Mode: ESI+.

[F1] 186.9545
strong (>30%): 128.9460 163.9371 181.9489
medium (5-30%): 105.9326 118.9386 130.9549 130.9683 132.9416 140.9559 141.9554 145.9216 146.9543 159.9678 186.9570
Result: Reads as inorganic or metal-containing ion. Elutes at 889 s.

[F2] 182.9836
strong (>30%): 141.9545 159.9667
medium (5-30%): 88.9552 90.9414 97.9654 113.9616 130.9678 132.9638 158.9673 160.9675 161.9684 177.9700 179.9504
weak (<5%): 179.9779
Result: Reads as inorganic or metal-containing ion. Elutes at 889 s.

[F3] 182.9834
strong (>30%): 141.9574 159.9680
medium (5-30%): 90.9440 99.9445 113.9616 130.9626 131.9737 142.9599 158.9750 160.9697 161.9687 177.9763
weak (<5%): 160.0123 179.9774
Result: Reads as inorganic or metal-containing ion. Elutes at 890 s.

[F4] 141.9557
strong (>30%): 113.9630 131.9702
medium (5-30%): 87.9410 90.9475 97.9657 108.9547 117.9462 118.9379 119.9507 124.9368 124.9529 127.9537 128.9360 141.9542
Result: Reads as inorganic or metal-containing ion. A better scan would help confirm this. Elutes at 890 s.

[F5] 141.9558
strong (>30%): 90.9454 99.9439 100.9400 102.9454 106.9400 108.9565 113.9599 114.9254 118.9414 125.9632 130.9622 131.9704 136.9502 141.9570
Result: Reads as inorganic or metal-containing ion. Elutes at 892 s.

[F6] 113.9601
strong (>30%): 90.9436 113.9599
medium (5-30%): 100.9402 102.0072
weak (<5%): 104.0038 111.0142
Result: Reads as inorganic or metal-containing ion. Elutes at 893 s.

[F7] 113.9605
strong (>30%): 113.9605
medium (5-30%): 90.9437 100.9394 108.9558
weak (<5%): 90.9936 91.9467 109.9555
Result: Reads as inorganic or metal-containing ion. Elutes at 894 s.

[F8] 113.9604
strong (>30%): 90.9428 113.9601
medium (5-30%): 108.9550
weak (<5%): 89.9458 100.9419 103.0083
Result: Reads as inorganic or metal-containing ion. Elutes at 895 s.

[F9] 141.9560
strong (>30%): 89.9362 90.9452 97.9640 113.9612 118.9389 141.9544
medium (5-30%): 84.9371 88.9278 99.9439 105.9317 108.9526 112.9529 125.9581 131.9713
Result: Reads as inorganic or metal-containing ion. Elutes at 895 s.

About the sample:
Species: Citrus sinensis
Instrument: maXis 4G
Sample: extract: ethanol (100%); material: leaf
Project: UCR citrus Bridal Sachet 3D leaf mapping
Keywords: citrus, orange, HLB, greening, leaf
